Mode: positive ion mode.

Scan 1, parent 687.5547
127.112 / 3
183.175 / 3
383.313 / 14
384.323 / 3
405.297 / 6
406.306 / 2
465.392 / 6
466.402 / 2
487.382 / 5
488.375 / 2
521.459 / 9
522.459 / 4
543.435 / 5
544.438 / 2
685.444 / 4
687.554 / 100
Best ion formula, uncertain: C41H76NaO6+. Eluted at 12.3 min.
Assigned peaks: 127.112: C8H15O+; 183.175: C12H23O+; 543.435: C33H60NaO4+ (C8H16O2 lost); 687.554: precursor

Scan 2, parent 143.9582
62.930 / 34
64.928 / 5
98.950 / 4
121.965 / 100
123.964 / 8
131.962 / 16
Likely inorganic or metal-containing ion. Eluted at 12.6 min.

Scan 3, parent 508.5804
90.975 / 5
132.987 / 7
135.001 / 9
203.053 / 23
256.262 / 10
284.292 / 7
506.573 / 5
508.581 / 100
The ion is C35H74N+. A better scan would help confirm this. Eluted at 12.6 min.

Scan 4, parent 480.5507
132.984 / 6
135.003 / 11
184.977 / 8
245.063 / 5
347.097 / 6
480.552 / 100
The ion is C33H70N+. A better scan would help confirm this. Eluted at 12.8 min.

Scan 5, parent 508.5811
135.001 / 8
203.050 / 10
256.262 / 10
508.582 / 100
The ion is C35H74N+. A better scan would help confirm this. Eluted at 12.8 min.

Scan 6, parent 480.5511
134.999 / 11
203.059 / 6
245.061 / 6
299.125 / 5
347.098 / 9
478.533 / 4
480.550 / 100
The ion is C33H70N+. A better scan would help confirm this. Eluted at 12.8 min.

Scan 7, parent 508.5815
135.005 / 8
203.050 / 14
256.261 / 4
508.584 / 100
The ion is C35H74N+. A better scan would help confirm this. Eluted at 12.9 min.

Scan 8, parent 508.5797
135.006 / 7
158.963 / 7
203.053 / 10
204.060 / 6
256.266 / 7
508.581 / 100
The ion is C35H74N+. A better scan would help confirm this. Eluted at 13.0 min.

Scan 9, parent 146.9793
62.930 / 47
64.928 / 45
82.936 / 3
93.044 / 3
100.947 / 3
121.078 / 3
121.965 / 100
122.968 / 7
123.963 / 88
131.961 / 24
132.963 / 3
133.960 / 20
Likely inorganic or metal-containing ion. Eluted at 13.1 min.

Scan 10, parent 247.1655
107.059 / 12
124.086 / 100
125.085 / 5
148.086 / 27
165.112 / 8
Best ion formula, uncertain: C12H19N6+. Eluted at 13.1 min.
Assigned peaks: 107.059: C6H7N2+ (C6H12N4 lost); 124.086: C6H10N3+ (C6H9N3 lost); 148.086: C8H10N3+ (C4H9N3 lost); 165.112: C8H13N4+ (C4H6N2 lost)

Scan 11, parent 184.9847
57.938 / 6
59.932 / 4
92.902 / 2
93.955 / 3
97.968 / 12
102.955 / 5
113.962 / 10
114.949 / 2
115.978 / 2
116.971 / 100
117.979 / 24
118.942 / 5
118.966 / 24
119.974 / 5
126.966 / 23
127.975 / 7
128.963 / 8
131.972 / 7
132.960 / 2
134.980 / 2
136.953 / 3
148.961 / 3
Likely inorganic or metal-containing ion. Eluted at 13.3 min.

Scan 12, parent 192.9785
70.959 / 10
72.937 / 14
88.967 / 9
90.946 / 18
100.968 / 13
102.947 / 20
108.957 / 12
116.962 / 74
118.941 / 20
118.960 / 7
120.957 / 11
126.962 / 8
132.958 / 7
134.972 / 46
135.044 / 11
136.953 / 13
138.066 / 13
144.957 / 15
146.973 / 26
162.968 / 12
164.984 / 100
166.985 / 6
Likely inorganic or metal-containing ion. Eluted at 13.3 min.

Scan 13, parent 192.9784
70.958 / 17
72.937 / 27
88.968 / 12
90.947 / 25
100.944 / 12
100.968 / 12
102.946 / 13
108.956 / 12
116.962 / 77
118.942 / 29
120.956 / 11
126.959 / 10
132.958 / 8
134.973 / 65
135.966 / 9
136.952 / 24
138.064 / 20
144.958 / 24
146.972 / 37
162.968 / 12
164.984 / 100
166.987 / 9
Likely inorganic or metal-containing ion. Eluted at 13.3 min.

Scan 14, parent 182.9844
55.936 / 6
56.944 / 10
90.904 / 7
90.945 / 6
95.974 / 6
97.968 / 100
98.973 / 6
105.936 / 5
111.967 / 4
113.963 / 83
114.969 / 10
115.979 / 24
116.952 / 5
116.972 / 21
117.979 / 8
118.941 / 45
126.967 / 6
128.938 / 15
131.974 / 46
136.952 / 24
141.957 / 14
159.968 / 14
Likely inorganic or metal-containing ion. Eluted at 13.4 min.

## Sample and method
Source given for the study: food metagenome
Mass spectrometer: maXis
Material: Vinegar
Setting: liquid
Food category: food_source_plant
Method: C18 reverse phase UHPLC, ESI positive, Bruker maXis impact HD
Extract: ethanol-water (9:1)
Study: GFOP - Food - Beverage - Data set 1
Repository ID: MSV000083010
